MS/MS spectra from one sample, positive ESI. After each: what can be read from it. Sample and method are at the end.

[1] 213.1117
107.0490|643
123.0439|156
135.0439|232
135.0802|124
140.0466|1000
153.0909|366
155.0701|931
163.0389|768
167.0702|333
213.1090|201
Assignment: Tentatively 4-(3-hydroxypropyl)-2,6-dimethoxyphenol, COc1cc(CCCO)cc(OC)c1O (C11H16O4, [M+H]+). Class: Phenols. A better scan would help confirm this. Elutes at 111 s.
Ranked candidates for C11H16O4 [M+H]+: 4-(3-hydroxypropyl)-2,6-dimethoxyphenol, COc1cc(CCCO)cc(OC)c1O, p=53%; something else, p=47%
Peak assignments: m/z 167.0702 C9H11O3+ (loss of C2H6O); m/z 155.0701 C8H11O3+ (loss of C3H6O); m/z 153.0909 C9H13O2+ (loss of C2H4O2); m/z 140.0466 C7H8O3+•; m/z 135.0439 C8H7O2+ (loss of C3H10O2); m/z 123.0439 C7H7O2+ (loss of C4H10O2); m/z 107.0490 C7H7O+

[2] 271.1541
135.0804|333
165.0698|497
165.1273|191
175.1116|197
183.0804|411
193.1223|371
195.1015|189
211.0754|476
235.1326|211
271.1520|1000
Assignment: Losses from the precursor: 2 H2O to 235.1326. By mass alone: 165.1273 C11H17O+. No formula scored well. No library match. Elutes at 166 s.

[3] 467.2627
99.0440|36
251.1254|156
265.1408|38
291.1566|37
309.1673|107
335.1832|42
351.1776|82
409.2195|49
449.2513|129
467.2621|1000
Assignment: Best ion formula, uncertain: C23H40NaO8+. A better scan would help confirm this. Elutes at 215 s.
Peak assignments: m/z 467.2621 C23H40NaO8+ precursor; m/z 449.2513 C23H38NaO7+ (loss of H2O); m/z 409.2195 C20H34NaO7+ (loss of C3H6O); m/z 351.1776 C17H28NaO6+; m/z 335.1832 C17H28NaO5+; m/z 309.1673 C15H26NaO5+; m/z 291.1566 C15H24NaO4+; m/z 265.1408 C13H22NaO4+; m/z 251.1254 C12H20NaO4+; m/z 99.0440 C5H7O2+

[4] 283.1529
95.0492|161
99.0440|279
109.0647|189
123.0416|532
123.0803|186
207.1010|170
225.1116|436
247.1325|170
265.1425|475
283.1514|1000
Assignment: Losses from the precursor: H2O to 265.1425, 2 H2O to 247.1325. By mass alone: 109.0647 C7H9O+, 99.0440 C5H7O2+, 95.0492 C6H7O+. No formula scored well. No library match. Elutes at 168 s.

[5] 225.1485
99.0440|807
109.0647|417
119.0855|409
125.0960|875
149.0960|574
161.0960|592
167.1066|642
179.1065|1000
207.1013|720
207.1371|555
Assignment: Ion C13H21O3+, likely [M+H]+ of C13H20O3; structure open. Elutes at 167 s.
Peak assignments: m/z 207.1371 C13H19O2+ (loss of H2O); m/z 179.1065 C11H15O2+ (loss of C2H6O); m/z 167.1066 C10H15O2+ (loss of C3H6O); m/z 161.0960 C11H13O+ (loss of C2H8O2); m/z 149.0960 C10H13O+ (loss of C3H8O2); m/z 119.0855 C9H11+; m/z 109.0647 C7H9O+; m/z 99.0440 C5H7O2+

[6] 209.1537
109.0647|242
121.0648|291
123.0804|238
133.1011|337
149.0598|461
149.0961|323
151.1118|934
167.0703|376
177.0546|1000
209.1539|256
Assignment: Composition C13H21O2+; not identified further. Elutes at 146 s.
Peak assignments: m/z 209.1539 C13H21O2+ precursor; m/z 151.1118 C10H15O+ (loss of C3H6O); m/z 149.0961 C10H13O+ (loss of C3H8O); m/z 133.1011 C10H13+ (loss of C3H8O2); m/z 121.0648 C8H9O+ (loss of C5H12O); m/z 109.0647 C7H9O+

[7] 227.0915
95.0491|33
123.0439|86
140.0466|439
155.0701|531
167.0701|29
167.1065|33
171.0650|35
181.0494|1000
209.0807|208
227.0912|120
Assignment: Tentatively COc1cc(C(=O)CCO)cc(OC)c1O or a related isomer (C11H14O5, [M+H]+). Elutes at 138 s.
Ranked candidates for C11H14O5 [M+H]+: COc1cc(C(=O)CCO)cc(OC)c1O, p=40%; something else, p=60%
Peak assignments: m/z 227.0912 C11H15O5+ precursor; m/z 209.0807 C11H13O4+ (loss of H2O); m/z 181.0494 C9H9O4+ (loss of C2H6O); m/z 155.0701 C8H11O3+ (loss of C3H4O2); m/z 140.0466 C7H8O3+•; m/z 123.0439 C7H7O2+

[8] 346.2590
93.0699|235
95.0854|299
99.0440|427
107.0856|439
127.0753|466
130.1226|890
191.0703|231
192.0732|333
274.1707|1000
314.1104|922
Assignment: Best ion formula, uncertain: C18H36NO5+. Elutes at 201 s.
Peak assignments: m/z 127.0753 C7H11O2+; m/z 107.0856 C8H11+; m/z 99.0440 C5H7O2+; m/z 95.0854 C7H11+; m/z 93.0699 C7H9+

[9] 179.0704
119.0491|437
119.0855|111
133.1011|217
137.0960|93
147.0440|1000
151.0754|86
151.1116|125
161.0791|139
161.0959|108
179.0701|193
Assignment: Tentatively Methyl 4-hydroxycinnamate, COC(=O)C=Cc1ccc(O)cc1 or a related isomer (C10H10O3, [M+H]+). Elutes at 113 s.
Ranked candidates for C10H10O3 [M+H]+: Methyl 4-hydroxycinnamate, COC(=O)C=Cc1ccc(O)cc1, p=34%; Coniferyl aldehyde, COc1cc(C=CC=O)ccc1O, p=7%; something else, p=59%
Peak assignments: m/z 179.0701 C10H11O3+ precursor; m/z 151.0754 C9H11O2+ (loss of CO); m/z 147.0440 C9H7O2+ (loss of CH4O); m/z 119.0491 C8H7O+ (loss of C2H4O2)

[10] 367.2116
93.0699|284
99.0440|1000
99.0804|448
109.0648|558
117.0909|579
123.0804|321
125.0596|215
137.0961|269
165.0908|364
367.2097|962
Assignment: Composition C20H31O6+; not identified further. A better scan would help confirm this. Elutes at 221 s.
Peak assignments: m/z 367.2097 C20H31O6+ precursor; m/z 165.0908 C10H13O2+; m/z 137.0961 C9H13O+; m/z 125.0596 C7H9O2+; m/z 117.0909 C6H13O2+; m/z 109.0648 C7H9O+; m/z 99.0804 C6H11O+; m/z 99.0440 C5H7O2+; m/z 93.0699 C7H9+

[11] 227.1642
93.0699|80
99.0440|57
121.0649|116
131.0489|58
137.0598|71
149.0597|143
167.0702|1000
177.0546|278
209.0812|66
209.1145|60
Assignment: Composition C13H23O3+; not identified further. A better scan would help confirm this. Much of the strong signal is not assigned to this ion. Elutes at 155 s.

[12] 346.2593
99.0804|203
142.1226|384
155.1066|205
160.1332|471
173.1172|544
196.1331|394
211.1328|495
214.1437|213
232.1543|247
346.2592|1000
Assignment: Ion C18H36NO5+, likely [M+H]+ of C18H35NO5; structure open. Elutes at 213 s.
Peak assignments: m/z 346.2592 C18H36NO5+ precursor; m/z 232.1543 C11H22NO4+; m/z 214.1437 C11H20NO3+; m/z 173.1172 C9H17O3+; m/z 160.1332 C8H18NO2+; m/z 155.1066 C9H15O2+; m/z 142.1226 C8H16NO+; m/z 99.0804 C6H11O+

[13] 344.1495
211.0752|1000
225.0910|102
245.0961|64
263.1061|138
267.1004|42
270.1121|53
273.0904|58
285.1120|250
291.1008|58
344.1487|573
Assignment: Best ion formula, uncertain: C19H22NO5+. Elutes at 115 s.
Peak assignments: m/z 344.1487 C19H22NO5+ precursor; m/z 291.1008 C19H15O3+ (loss of 2 H2O + NH3); m/z 285.1120 C17H17O4+ (loss of C2H5NO); m/z 273.0904 C19H13O2+ (loss of H9NO3); m/z 270.1121 C16H16NO3+ (loss of C3H6O2); m/z 267.1004 C17H15O3+ (loss of C2H7NO2); m/z 263.1061 C18H15O2+ (loss of CH7NO3); m/z 245.0961 C18H13O+ (loss of CH9NO4); m/z 225.0910 C15H13O2+; m/z 211.0752 C14H11O2+

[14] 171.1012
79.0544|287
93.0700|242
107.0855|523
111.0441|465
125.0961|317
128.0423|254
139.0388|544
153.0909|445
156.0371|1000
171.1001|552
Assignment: Ion C9H15O3+, likely [M+H]+ of C9H14O3; structure open. A better scan would help confirm this. Elutes at 116 s.
Peak assignments: m/z 171.1001 C9H15O3+ precursor; m/z 153.0909 C9H13O2+ (loss of H2O); m/z 111.0441 C6H7O2+ (loss of C3H8O); m/z 107.0855 C8H11+ (loss of CH2O2 + H2O); m/z 93.0700 C7H9+ (loss of C2H6O3); m/z 79.0544 C6H7+ (loss of C3H8O3)

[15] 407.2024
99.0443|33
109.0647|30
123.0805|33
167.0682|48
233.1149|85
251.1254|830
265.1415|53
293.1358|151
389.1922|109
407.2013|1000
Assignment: Losses from the precursor: H2O to 389.1922. Candidate ion formulas, none certain: C20H32NaO7+, score 0.41. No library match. Elutes at 219 s.

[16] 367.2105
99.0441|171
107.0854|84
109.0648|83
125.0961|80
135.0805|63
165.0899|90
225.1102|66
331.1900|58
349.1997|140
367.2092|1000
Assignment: Best ion formula, uncertain: C20H31O6+. A better scan would help confirm this. Elutes at 215 s.
Peak assignments: m/z 367.2092 C20H31O6+ precursor; m/z 349.1997 C20H29O5+ (loss of H2O); m/z 331.1900 C20H27O4+ (loss of 2 H2O); m/z 109.0648 C7H9O+; m/z 107.0854 C8H11+; m/z 99.0441 C5H7O2+

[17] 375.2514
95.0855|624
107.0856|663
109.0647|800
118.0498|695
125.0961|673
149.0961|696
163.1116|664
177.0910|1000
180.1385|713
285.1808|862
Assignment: Best ion formula, uncertain: C23H35O4+. A better scan would help confirm this. Elutes at 215 s.
Peak assignments: m/z 177.0910 C11H13O2+; m/z 163.1116 C11H15O+; m/z 149.0961 C10H13O+; m/z 109.0647 C7H9O+; m/z 107.0856 C8H11+; m/z 95.0855 C7H11+

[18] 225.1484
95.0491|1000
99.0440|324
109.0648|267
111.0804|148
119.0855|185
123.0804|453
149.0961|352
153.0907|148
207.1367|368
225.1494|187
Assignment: Ion C13H21O3+, likely [M+H]+ of C13H20O3; structure open. Elutes at 133 s.
Peak assignments: m/z 225.1494 C13H21O3+ precursor; m/z 153.0907 C9H13O2+ (loss of C4H8O); m/z 149.0961 C10H13O+ (loss of C3H8O2); m/z 119.0855 C9H11+; m/z 111.0804 C7H11O+; m/z 109.0648 C7H9O+; m/z 99.0440 C5H7O2+; m/z 95.0491 C6H7O+

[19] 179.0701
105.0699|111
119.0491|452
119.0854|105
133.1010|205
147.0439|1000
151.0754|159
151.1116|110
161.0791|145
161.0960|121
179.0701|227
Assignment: Tentatively Methyl 4-hydroxycinnamate, COC(=O)C=Cc1ccc(O)cc1 or a related isomer (C10H10O3, [M+H]+). Elutes at 107 s.
Ranked candidates for C10H10O3 [M+H]+: Methyl 4-hydroxycinnamate, COC(=O)C=Cc1ccc(O)cc1, p=34%; Coniferyl aldehyde, COc1cc(C=CC=O)ccc1O, p=7%; something else, p=59%
Peak assignments: m/z 179.0701 C10H11O3+ precursor; m/z 151.0754 C9H11O2+ (loss of CO); m/z 147.0439 C9H7O2+ (loss of CH4O); m/z 119.0491 C8H7O+ (loss of C2H4O2); m/z 105.0699 C8H9+ (loss of C2H2O3)

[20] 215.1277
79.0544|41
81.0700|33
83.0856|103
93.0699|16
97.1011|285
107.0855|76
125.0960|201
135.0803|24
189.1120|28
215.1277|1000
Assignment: Tentatively Ethylene azelate, O=C1CCCCCCCC(=O)OCCO1 (C11H18O4, [M+H]+). Elutes at 192 s.
Ranked candidates: Ethylene azelate, O=C1CCCCCCCC(=O)OCCO1 as [M+H]+, p=52%; 9-(2-hydroxyethoxy)-9-oxononanoic acid, O=C(O)CCCCCCCC(=O)OCCO as [M+H-H2O]+ (in silico), p=5%; something else, p=43%
Peak assignments: m/z 215.1277 C11H19O4+ precursor; m/z 189.1120 C9H17O4+ (loss of C2H2); m/z 107.0855 C8H11+; m/z 97.1011 C7H13+; m/z 93.0699 C7H9+; m/z 83.0856 C6H11+; m/z 81.0700 C6H9+; m/z 79.0544 C6H7+

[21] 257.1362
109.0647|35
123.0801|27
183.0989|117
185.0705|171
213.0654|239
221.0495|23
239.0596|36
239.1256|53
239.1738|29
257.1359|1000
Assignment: Best ion formula, uncertain: C11H22NaO5+. A better scan would help confirm this. Elutes at 100 s.

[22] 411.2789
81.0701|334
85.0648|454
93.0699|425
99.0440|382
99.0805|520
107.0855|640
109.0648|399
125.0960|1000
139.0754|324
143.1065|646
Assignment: By mass alone: 143.1065 C8H15O2+, 109.0648 C7H9O+, 107.0855 C8H11+, 99.0805 C6H11O+, 99.0440 C5H7O2+, 93.0699 C7H9+, 85.0648 C5H9O+, 81.0701 C6H9+. No formula scored well. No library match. Elutes at 226 s.

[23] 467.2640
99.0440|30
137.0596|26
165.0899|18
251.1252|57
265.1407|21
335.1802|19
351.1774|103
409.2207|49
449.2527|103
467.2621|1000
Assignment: Losses from the precursor: H2O to 449.2527. By mass alone: 99.0440 C5H7O2+. No formula scored well. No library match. Elutes at 206 s.

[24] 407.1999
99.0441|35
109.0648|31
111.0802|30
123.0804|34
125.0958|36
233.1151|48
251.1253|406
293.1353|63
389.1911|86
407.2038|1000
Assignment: By mass alone: 109.0648 C7H9O+, 99.0441 C5H7O2+. No formula scored well. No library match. Elutes at 223 s.

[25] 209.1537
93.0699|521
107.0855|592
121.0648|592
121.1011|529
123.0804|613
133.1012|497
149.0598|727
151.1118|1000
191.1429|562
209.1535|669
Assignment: Ion C13H21O2+, likely [M+H]+ of C13H20O2; structure open. Elutes at 215 s.
Peak assignments: m/z 209.1535 C13H21O2+ precursor; m/z 191.1429 C13H19O+ (loss of H2O); m/z 151.1118 C10H15O+ (loss of C3H6O); m/z 133.1012 C10H13+ (loss of C3H8O2); m/z 121.0648 C8H9O+ (loss of C5H12O); m/z 107.0855 C8H11+; m/z 93.0699 C7H9+

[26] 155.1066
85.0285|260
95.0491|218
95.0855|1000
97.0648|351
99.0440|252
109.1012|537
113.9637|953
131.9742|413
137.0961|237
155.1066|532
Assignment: Ion C9H15O2+, likely [M+H]+ of C9H14O2; structure open. Elutes at 215 s.
Ranked candidates for C9H14O2 [M+H]+: 4-Oxo-2-nonenal, CCCCCC(=O)C=CC=O, p=8%; 5-pentyl-3H-furan-2-one, CCCCCC1=CCC(=O)O1, p=8%; 2-propan-2-ylcyclohexane-1,4-dione, CC(C)C1CC(=O)CCC1=O, p=3%; something else, p=81%
Peak assignments: m/z 155.1066 C9H15O2+ precursor; m/z 137.0961 C9H13O+ (loss of H2O); m/z 109.1012 C8H13+ (loss of CH2O2); m/z 99.0440 C5H7O2+ (loss of C4H8); m/z 97.0648 C6H9O+ (loss of C3H6O); m/z 95.0855 C7H11+ (loss of C2H4O2); m/z 95.0491 C6H7O+ (loss of C3H8O); m/z 85.0285 C4H5O2+ (loss of C5H10)

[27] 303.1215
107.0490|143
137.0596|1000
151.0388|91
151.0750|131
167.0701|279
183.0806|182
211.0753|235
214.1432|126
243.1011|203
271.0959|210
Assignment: Best ion formula, uncertain: C17H19O5+. A better scan would help confirm this. Elutes at 110 s.
Peak assignments: m/z 271.0959 C16H15O4+ (loss of CH4O); m/z 243.1011 C15H15O3+ (loss of C2H4O2); m/z 211.0753 C14H11O2+ (loss of C3H8O3); m/z 183.0806 C13H11O+; m/z 167.0701 C9H11O3+; m/z 151.0750 C9H11O2+; m/z 151.0388 C8H7O3+; m/z 137.0596 C8H9O2+; m/z 107.0490 C7H7O+

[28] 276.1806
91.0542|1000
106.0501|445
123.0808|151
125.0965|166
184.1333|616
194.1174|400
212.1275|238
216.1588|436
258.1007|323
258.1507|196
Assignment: Best ion formula, uncertain: C13H26NO5+. Elutes at 148 s.
Ranked candidates for C13H25NO5 [M+H]+: methyl 8-methoxy-4-[methoxy(methyl)carbamoyl]octanoate, COCCCCC(CCC(=O)OC)C(=O)N(C)OC, p=12%; 3-hydroxydecanoyl serine, CCCCCCCC(O)CC(=O)NC(CO)C(=O)O, p=5%; something else, p=83%
Peak assignments: m/z 216.1588 C11H22NO3+ (loss of C2H4O2); m/z 212.1275 C11H18NO3+ (loss of C2H8O2); m/z 194.1174 C11H16NO2+ (loss of C2H10O3); m/z 184.1333 C10H18NO2+ (loss of C3H8O3); m/z 106.0501 C3H8NO3+; m/z 91.0542 C7H7+

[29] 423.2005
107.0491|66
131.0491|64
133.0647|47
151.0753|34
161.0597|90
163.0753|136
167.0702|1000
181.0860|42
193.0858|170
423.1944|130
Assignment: Tentatively 5,5'-Dimethoxysecoisolariciresinol, COc1cc(CC(CO)C(CO)Cc2cc(OC)c(O)c(OC)c2)cc(OC)c1O (C22H30O8, [M+H]+). Class: Dibenzylbutane lignans. Elutes at 180 s.
Ranked candidates for C22H30O8 [M+H]+: 5,5'-Dimethoxysecoisolariciresinol, COc1cc(CC(CO)C(CO)Cc2cc(OC)c(O)c(OC)c2)cc(OC)c1O, p=56%; COc1cc(CC(O)C(O)CC(O)CCc2cc(OC)c(O)c(OC)c2)ccc1O, p=4%; something else, p=40%
Peak assignments: m/z 193.0858 C11H13O3+; m/z 181.0860 C10H13O3+; m/z 167.0702 C9H11O3+; m/z 163.0753 C10H11O2+; m/z 161.0597 C10H9O2+; m/z 133.0647 C9H9O+; m/z 131.0491 C9H7O+; m/z 107.0491 C7H7O+

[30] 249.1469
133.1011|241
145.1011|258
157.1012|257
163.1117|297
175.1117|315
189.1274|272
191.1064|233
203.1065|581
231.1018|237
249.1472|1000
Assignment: Best ion formula, uncertain: C13H22NaO3+. This ion alone may not settle the call. Elutes at 210 s.
Peak assignments: m/z 249.1472 C13H22NaO3+ precursor; m/z 189.1274 C13H17O+ (loss of H5NaO2); m/z 175.1117 C12H15O+ (loss of CH7NaO2); m/z 163.1117 C11H15O+ (loss of C2H7NaO2); m/z 157.1012 C12H13+ (loss of CH9NaO3); m/z 145.1011 C11H13+; m/z 133.1011 C10H13+

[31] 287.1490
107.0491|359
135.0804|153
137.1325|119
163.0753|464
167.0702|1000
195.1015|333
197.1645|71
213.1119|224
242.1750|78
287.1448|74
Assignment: Tentatively COc1cc(CCCO)cc(OC)c1OC(CO)CO (C14H22O6, [M+H]+). Class: Benzene and substituted derivatives. Elutes at 159 s.
Ranked candidates for C14H22O6 [M+H]+: COc1cc(CCCO)cc(OC)c1OC(CO)CO, p=66%; something else, p=34%
Peak assignments: m/z 213.1119 C11H17O4+ (loss of C3H6O2); m/z 195.1015 C11H15O3+ (loss of C3H8O3); m/z 167.0702 C9H11O3+; m/z 137.1325 C10H17+; m/z 107.0491 C7H7O+

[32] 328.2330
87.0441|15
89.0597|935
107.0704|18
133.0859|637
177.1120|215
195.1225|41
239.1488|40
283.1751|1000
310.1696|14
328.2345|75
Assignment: Tentatively CCOCCOCCOCCOCCOCCOCCO (C14H30O7, [M+NH4]+). Class: Organooxygen compounds. Elutes at 107 s.
Ranked candidates for C14H30O7 [M+NH4]+: CCOCCOCCOCCOCCOCCOCCO, p=63%; something else, p=37%
Peak assignments: m/z 328.2345 C14H34NO7+ precursor; m/z 283.1751 C12H27O7+ (loss of C2H7N); m/z 239.1488 C10H23O6+ (loss of C4H11NO); m/z 195.1225 C8H19O5+; m/z 177.1120 C8H17O4+; m/z 133.0859 C6H13O3+; m/z 89.0597 C4H9O2+

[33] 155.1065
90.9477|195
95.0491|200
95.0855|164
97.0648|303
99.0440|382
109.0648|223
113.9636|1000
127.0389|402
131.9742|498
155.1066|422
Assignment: Ion C9H15O2+, likely [M+H]+ of C9H14O2; structure open. Elutes at 102 s.

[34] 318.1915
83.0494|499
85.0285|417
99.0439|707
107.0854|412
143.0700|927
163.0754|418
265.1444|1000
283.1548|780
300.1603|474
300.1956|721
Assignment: Best ion formula, uncertain: C15H28NO6+. A better scan would help confirm this. Elutes at 169 s.
Peak assignments: m/z 283.1548 C15H23O5+ (loss of H2O + NH3); m/z 265.1444 C15H21O4+ (loss of 2 H2O + NH3); m/z 163.0754 C10H11O2+; m/z 143.0700 C7H11O3+; m/z 107.0854 C8H11+; m/z 99.0439 C5H7O2+; m/z 85.0285 C4H5O2+; m/z 83.0494 C5H7O+

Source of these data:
Organism listed for the study: Homo sapiens
Acquired on: Q Exactive
Preparation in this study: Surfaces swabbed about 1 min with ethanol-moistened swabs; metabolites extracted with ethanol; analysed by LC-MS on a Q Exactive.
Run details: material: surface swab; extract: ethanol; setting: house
Data set: Homechem LCMS data
Tags: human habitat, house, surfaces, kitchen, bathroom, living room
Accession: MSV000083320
